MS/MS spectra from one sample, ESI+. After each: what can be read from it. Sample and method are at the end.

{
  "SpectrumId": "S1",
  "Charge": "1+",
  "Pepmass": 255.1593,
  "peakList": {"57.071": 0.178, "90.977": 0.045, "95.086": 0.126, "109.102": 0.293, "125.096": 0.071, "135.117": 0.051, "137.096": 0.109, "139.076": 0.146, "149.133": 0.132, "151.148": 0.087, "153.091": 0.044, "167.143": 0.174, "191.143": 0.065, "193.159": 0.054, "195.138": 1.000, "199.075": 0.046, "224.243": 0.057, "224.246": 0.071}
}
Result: C14H23O4+; most likely C14H22O4 as [M+H]+. No structure assigned. Estimated probability 0.88. Eluted at 467 s.
Fragment ions: 57.071 C4H9+; 95.086 C7H11+; 109.102 C8H13+; 125.096 C8H13O+; 135.117 C10H15+; 137.096 C9H13O+; 139.076 C8H11O2+; 149.133 C11H17+; 151.148 C11H19+; 153.091 C9H13O2+; 167.143 C11H19O+; 191.143 C13H19O+; 193.159 C13H21O+; 195.138 C12H19O2+

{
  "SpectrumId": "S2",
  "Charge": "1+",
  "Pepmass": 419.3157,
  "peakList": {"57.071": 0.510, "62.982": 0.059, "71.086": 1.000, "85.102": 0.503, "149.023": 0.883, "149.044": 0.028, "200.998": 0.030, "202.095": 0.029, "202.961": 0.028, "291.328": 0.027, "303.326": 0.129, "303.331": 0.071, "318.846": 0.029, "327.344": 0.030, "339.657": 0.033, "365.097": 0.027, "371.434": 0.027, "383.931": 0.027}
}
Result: C26H43O4+; most likely C26H42O4 as [M+H]+. No structure assigned. Class: Benzene and substituted derivatives. Estimated probability 0.95. Eluted at 477 s.
Fragment ions: 57.071 C4H9+; 71.086 C5H11+; 85.102 C6H13+; 149.023 C8H5O3+
Structure candidates for C26H42O4 [M+H]+, most likely first: Diisononyl phthalate, CC(C)CCCCCCOC(=O)c1ccccc1C(=O)OCCCCCCC(C)C: 0.30; Bis(3,5,5-trimethylhexyl) phthalate, CC(CCOC(=O)c1ccccc1C(=O)OCCC(C)CC(C)(C)C)CC(C)(C)C: 0.05; bis(2,4-dimethylheptyl) benzene-1,2-dicarboxylate, CCCC(C)CC(C)COC(=O)c1ccccc1C(=O)OCC(C)CC(C)CCC: 0.03; other: 0.62

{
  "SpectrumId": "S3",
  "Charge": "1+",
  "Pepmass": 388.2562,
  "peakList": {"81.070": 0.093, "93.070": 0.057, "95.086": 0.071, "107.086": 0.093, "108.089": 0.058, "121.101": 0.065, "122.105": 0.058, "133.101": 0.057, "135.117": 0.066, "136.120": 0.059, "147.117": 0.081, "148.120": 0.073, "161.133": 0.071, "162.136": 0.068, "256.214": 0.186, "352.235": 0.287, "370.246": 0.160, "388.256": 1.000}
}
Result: Composition C24H35O4+; not identified further. The selected precursor is its M+1 isotope peak. Eluted at 478 s.

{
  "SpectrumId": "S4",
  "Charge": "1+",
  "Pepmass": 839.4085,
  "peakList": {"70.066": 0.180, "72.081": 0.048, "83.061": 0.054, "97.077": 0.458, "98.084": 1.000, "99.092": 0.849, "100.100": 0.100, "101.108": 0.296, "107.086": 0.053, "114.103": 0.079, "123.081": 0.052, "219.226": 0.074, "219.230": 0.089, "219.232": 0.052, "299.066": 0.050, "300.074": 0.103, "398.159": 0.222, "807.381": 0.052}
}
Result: Tentatively COC1C=COC2(C)Oc3c(C)c(O)c4c(O)c(c(C=NN5CCN(C)CC5)c(O)c4c3C2=O)NC(=O)C(CO)=CC=CC(C)C(O)C(C)C(O)C(C)C(OC(C)=O)C1C or a related isomer (C43H58N4O13, [M+H]+). Estimated probability 0.52. Eluted at 480 s.
Fragment ions: 70.066 C4H8N+; 72.081 C4H10N+; 83.061 C4H7N2+; 97.077 C5H9N2+; 99.092 C5H11N2+; 101.108 C5H13N2+; 107.086 C8H11+; 114.103 C5H12N3+; 123.081 C8H11O+; 299.066 C15H11N2O5+; 300.074 C15H12N2O5+•; 398.159 C20H22N4O5+•; 807.381 C42H55N4O12+

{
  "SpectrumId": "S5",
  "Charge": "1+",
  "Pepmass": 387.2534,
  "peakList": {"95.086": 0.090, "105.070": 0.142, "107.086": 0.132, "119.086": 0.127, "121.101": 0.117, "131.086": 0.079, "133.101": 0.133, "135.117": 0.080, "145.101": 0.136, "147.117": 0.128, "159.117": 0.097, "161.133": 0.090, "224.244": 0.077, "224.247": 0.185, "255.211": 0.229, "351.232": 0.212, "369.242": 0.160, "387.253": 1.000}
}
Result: [M+H]+ of C24H34O4; best candidate, uncertain: Bufalin, CC12CCC(O)CC1CCC1C2CCC2(C)C(c3ccc(=O)oc3)CCC12O. Class: Steroids and steroid derivatives. Estimated probability 0.66. Eluted at 492 s.
Fragment ions: 95.086 C7H11+; 105.070 C8H9+; 107.086 C8H11+; 119.086 C9H11+; 121.101 C9H13+; 131.086 C10H11+; 133.101 C10H13+; 135.117 C10H15+; 145.101 C11H13+; 147.117 C11H15+; 159.117 C12H15+; 161.133 C12H17+; 255.211 C19H27+; 351.232 C24H31O2+; 369.242 C24H33O3+; 387.253 precursor
Structure candidates for C24H34O4 [M+H]+, most likely first: Bufalin, CC12CCC(O)CC1CCC1C2CCC2(C)C(c3ccc(=O)oc3)CCC12O: 0.66; CC12CCC(O)CC1CCC1C2CCC2(C)C3CCC12OC=C3C=CC(=O)O: 0.05; CC12CCC(O)CC1CCC1C2CCC2(C)C1CC(O)C2c1ccc(=O)oc1: 0.04; other: 0.25

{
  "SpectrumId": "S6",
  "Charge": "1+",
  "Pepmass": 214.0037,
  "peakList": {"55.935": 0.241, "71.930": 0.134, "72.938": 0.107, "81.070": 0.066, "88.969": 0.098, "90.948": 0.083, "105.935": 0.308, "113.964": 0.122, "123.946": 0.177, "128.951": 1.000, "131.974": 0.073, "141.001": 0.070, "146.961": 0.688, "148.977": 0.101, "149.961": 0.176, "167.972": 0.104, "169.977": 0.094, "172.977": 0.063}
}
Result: Reads as inorganic or metal-containing ion. Estimated probability 0.80. Eluted at 494 s.

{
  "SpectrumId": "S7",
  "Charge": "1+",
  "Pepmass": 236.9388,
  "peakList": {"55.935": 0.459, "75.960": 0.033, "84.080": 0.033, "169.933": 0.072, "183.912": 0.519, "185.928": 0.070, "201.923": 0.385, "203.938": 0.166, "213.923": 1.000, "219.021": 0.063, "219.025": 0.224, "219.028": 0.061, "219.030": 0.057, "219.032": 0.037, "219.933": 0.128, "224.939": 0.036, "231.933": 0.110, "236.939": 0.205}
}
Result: Reads as inorganic or metal-containing ion. Estimated probability 0.80. Eluted at 494 s.

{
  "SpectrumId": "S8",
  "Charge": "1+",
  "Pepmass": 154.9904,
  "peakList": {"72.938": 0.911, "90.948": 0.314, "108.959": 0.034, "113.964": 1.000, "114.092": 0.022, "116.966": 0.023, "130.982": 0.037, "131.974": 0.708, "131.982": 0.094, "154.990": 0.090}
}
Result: Reads as inorganic or metal-containing ion. Estimated probability 0.80. Eluted at 495 s.

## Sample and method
Acquired on: Q Exactive HF
Preparation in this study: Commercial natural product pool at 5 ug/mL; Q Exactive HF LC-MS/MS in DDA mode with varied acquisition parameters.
Material: commercial natural products pool
Method: DDA, MS2 resolution 120K
Dose: 5 ug/mL
Title: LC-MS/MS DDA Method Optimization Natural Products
Keywords: Natural compounds, Parameters, DDA
